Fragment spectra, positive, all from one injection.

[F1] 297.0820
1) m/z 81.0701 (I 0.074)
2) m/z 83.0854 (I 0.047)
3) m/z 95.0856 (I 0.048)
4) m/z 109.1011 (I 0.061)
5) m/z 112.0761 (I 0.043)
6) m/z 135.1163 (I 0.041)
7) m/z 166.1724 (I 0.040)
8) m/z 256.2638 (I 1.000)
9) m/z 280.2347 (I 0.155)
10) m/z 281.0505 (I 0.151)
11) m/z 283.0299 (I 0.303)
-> Reads as metal adduct ion. A better scan would help confirm this. Confidence 0.75. Observed at 11.2 min.

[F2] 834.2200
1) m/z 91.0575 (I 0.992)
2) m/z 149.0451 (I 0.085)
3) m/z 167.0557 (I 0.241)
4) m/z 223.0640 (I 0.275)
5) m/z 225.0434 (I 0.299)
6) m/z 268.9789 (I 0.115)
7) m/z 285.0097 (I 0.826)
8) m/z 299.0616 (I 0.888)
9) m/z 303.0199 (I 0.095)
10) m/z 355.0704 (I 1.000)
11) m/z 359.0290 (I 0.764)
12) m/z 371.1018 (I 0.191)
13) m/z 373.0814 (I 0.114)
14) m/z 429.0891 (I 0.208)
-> Reads as siloxane background ion. Confidence 0.95. Observed at 11.2 min.

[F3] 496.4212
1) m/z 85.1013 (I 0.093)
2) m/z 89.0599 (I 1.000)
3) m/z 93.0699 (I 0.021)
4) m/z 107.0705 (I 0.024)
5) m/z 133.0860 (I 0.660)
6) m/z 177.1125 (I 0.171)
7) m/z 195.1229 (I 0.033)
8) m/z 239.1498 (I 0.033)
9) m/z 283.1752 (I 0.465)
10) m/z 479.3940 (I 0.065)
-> Low-mass fragments fit 133.0860 C6H13O3+, 89.0599 C4H9O2+, 85.1013 C6H13+. Often a marker: 133.0860 (polyethylene glycol unit), 89.0599 (polyethylene glycol unit); isomers are possible. Observed at 11.3 min.

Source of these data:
Source given for the study: environmental samples
Mass spectrometer: Q Exactive
Study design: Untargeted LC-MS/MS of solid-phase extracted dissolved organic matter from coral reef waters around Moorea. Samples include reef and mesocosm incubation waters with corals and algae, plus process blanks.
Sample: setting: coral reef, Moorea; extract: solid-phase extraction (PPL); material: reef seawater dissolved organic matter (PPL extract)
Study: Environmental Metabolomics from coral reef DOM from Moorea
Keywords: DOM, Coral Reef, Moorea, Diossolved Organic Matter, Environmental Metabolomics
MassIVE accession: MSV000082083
